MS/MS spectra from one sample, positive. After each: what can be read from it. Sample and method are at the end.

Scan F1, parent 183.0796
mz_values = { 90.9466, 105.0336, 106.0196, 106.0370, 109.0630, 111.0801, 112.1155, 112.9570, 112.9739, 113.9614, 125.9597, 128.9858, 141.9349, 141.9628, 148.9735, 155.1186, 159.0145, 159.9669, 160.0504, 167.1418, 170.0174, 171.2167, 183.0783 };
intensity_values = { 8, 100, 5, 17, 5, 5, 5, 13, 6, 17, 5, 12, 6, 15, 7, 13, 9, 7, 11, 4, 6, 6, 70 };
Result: Neutral losses: C6H6 to 105.0336. No confident formula. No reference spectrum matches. Elutes at 3.8 min.

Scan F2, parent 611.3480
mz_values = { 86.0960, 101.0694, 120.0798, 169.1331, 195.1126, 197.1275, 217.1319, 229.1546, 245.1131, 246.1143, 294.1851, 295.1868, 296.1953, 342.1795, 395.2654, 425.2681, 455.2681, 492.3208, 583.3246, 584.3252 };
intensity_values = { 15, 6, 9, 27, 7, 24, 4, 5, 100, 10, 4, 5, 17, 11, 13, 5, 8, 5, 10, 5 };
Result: Fragments with one fitting formula: 101.0694 C4H9N2O+, 86.0960 C5H12N+. No confident formula. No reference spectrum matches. Elutes at 2.8 min.

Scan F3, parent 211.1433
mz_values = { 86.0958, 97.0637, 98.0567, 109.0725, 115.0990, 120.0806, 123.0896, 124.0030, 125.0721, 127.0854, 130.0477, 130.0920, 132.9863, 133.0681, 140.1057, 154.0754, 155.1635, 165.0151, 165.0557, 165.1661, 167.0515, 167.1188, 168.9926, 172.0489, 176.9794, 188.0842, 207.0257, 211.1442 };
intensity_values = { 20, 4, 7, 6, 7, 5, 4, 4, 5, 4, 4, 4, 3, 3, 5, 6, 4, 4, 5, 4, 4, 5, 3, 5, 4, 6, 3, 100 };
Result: Ion formula probably C11H19N2O2+. Elutes at 3.1 min.

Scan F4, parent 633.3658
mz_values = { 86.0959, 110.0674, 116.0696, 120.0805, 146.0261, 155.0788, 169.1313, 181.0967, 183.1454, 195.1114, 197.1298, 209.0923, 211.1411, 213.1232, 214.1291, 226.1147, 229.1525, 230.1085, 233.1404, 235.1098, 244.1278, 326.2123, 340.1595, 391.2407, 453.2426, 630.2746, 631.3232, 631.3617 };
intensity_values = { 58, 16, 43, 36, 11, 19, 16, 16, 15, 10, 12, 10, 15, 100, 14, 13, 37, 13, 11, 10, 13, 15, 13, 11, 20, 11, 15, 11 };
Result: Fragments with one fitting formula: 116.0696 C5H10NO2+, 86.0959 C5H12N+. No confident formula. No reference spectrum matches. Elutes at 2.8 min.

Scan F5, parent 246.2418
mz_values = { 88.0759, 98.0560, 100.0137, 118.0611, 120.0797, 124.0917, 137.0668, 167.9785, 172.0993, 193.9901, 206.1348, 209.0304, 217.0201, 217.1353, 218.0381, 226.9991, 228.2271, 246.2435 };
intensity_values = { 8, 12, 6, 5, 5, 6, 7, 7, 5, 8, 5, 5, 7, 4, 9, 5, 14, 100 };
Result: Ion formula probably C14H32NO2+. This scan alone may not settle the call. Elutes at 3.0 min.

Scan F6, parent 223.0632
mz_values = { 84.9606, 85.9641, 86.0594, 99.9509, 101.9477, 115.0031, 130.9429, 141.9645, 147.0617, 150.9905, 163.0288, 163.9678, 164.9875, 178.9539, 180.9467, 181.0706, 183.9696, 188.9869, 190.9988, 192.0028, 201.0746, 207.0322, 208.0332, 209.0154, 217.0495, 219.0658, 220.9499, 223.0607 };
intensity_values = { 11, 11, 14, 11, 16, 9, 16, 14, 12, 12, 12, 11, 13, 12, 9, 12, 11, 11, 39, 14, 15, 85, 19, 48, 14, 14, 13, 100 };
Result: Likely siloxane background ion. This scan alone may not settle the call. Estimated probability 0.93. Elutes at 3.3 min.

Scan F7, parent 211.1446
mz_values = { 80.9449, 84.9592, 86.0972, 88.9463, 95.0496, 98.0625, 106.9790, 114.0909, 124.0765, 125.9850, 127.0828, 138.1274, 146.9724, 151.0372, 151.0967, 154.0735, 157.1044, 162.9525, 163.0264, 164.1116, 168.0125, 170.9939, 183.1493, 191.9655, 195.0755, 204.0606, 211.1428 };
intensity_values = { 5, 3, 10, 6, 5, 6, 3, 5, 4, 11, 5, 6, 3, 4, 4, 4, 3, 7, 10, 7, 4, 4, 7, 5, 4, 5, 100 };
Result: Ion formula probably C11H19N2O2+. Elutes at 4.0 min.

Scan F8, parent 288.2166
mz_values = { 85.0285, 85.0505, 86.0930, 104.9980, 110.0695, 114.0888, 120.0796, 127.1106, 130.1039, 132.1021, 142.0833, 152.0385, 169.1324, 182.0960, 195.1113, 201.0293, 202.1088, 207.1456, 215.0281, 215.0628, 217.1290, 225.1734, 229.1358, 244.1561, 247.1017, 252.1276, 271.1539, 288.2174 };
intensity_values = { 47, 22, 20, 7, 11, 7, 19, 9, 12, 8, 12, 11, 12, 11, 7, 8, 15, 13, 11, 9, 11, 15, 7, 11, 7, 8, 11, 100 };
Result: Ion formula probably C15H30NO4+. Elutes at 2.9 min.

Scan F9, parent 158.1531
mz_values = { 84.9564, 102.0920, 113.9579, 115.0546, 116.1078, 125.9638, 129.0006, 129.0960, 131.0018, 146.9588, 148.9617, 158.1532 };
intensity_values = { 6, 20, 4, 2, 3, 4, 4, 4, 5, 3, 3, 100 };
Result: Ion formula probably C9H20NO+. Elutes at 3.3 min.

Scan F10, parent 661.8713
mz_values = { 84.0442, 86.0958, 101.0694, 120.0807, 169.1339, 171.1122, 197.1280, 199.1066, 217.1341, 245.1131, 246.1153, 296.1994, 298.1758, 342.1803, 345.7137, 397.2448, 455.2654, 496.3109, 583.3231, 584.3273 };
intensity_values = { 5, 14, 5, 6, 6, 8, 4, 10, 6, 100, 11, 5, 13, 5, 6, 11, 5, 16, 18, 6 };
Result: Fragments with one fitting formula: 169.1339 C9H17N2O+, 86.0958 C5H12N+, 84.0442 C4H6NO+. No confident formula. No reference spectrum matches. Elutes at 2.8 min.

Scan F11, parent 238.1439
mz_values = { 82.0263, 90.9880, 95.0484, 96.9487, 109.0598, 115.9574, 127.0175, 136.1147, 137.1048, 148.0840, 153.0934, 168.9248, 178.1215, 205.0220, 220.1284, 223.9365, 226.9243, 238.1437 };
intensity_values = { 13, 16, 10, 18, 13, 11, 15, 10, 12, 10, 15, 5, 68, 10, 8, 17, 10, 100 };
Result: Ion formula probably C13H20NO3+. Elutes at 3.4 min.

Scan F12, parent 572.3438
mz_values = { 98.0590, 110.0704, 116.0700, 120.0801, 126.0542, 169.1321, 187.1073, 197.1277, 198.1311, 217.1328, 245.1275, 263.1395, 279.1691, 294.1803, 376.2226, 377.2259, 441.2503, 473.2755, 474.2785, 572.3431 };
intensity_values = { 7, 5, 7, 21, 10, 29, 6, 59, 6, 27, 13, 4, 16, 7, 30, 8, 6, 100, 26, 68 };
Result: Tentatively CC(C)CC(NC(=O)C(Cc1ccccc1)NC(=O)C1CCCN1C(=O)C1CCCN1C(=O)C(N)C(C)C)C(=O)O or a related isomer (C30H45N5O6, [M+H]+). Class: Polypeptides. Estimated probability 0.55. Elutes at 2.8 min.
Annotated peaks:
- 98.0590: C5H8NO+
- 110.0704: C5H8N3+
- 116.0700: C5H10NO2+
- 126.0542: C6H8NO2+
- 169.1321: C9H17N2O+
- 187.1073: C8H15N2O3+
- 197.1277: C10H17N2O2+
- 217.1328: C13H17N2O+
- 245.1275: C14H17N2O2+
- 263.1395: C14H19N2O3+
- 279.1691: C15H23N2O3+
- 294.1803: C15H24N3O3+
- 376.2226: C20H30N3O4+
- 473.2755: C25H37N4O5+
- 572.3431: precursor
Ranked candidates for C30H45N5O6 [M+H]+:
- CC(C)CC(NC(=O)C(Cc1ccccc1)NC(=O)C1CCCN1C(=O)C1CCCN1C(=O)C(N)C(C)C)C(=O)O, p=0.55
- CCC(C)C(NC(=O)C(Cc1ccccc1)NC(=O)C1CCCN1C(=O)C1CCCN1C(=O)C(N)C(C)C)C(=O)O (in silico), p=0.05
- none of these, p=0.40

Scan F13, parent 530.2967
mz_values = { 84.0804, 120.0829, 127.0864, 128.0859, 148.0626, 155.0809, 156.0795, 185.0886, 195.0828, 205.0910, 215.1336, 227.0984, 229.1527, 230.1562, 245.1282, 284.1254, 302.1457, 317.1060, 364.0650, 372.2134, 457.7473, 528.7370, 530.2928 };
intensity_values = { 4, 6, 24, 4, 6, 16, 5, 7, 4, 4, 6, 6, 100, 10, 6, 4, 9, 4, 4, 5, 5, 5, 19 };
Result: Ion formula probably C27H40N5O6+. Estimated probability 0.58. Elutes at 2.9 min.
Annotated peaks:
- 84.0804: C5H10N+
- 127.0864: C6H11N2O+
- 155.0809: C7H11N2O2+
- 156.0795: C11H10N+
- 205.0910: C6H13N4O4+
- 227.0984: C5H15N4O6+
- 245.1282: C14H17N2O2+
- 302.1457: C11H20N5O5+
- 530.2928: precursor
Ranked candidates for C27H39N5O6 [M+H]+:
- CCC(C)C(NC(=O)C1CCCN1C(=O)C(Cc1ccccc1)NC(=O)C1CCCN1C(=O)CN)C(=O)O, p=0.21
- CC(C)CC(NC(=O)C1CCCN1C(=O)C(Cc1ccccc1)NC(=O)C1CCCN1C(=O)CN)C(=O)O, p=0.04
- CCC(C)C(NC(=O)C1CCCN1C(=O)C(Cc1ccccc1)NC(=O)CNC(=O)C1CCCN1)C(=O)O (in silico), p=0.03
- none of these, p=0.72

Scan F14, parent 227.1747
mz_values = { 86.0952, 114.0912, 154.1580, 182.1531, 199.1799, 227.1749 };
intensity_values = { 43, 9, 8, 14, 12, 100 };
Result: Tentatively Cyclo(L-leucyl-leucyl), CC(C)CC1NC(=O)C(CC(C)C)NC1=O or a related isomer (C12H22N2O2, [M+H]+). Class: Carboxylic acids and derivatives. Estimated probability 0.51. Elutes at 2.8 min.
Annotated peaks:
- 86.0952: C5H12N+
- 114.0912: C6H12NO+
- 154.1580: C10H20N+
- 182.1531: C11H20NO+
- 199.1799: C11H23N2O+
- 227.1749: precursor
Ranked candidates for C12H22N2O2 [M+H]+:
- Cyclo(L-leucyl-leucyl), CC(C)CC1NC(=O)C(CC(C)C)NC1=O, p=0.51
- Cyclo-(Leu-Ile), CCC(C)C1N=C(O)C(CC(C)C)N=C1O, p=0.04
- none of these, p=0.45

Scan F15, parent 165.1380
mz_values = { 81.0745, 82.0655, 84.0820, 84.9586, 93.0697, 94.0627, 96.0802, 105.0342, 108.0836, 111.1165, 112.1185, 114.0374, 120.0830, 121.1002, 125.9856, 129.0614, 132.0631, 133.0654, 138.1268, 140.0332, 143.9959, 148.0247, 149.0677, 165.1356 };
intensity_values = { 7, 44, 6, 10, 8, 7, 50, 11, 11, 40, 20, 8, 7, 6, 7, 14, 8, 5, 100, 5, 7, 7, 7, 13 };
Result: Ion C10H17N2+, likely [M+H]+ of C10H16N2; structure open. This scan alone may not settle the call. Estimated probability 0.82. Elutes at 3.3 min.
Annotated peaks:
- 82.0655: C5H8N+
- 93.0697: C7H9+
- 96.0802: C6H10N+
- 111.1165: C8H15+
- 121.1002: C9H13+
- 138.1268: C9H16N+

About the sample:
Source given for the study: Homo sapiens
Instrument: maXis
Sample: medium: reinforced clostridial medium; material: culture supernatant; setting: aerobic; method: C18 reverse phase, positive ESI, maXis Impact HD; extract: SPE, 100% methanol elution; strain: Lactobacillus crispatus EX533959VC06
Study: HMP cultures full set
Accession: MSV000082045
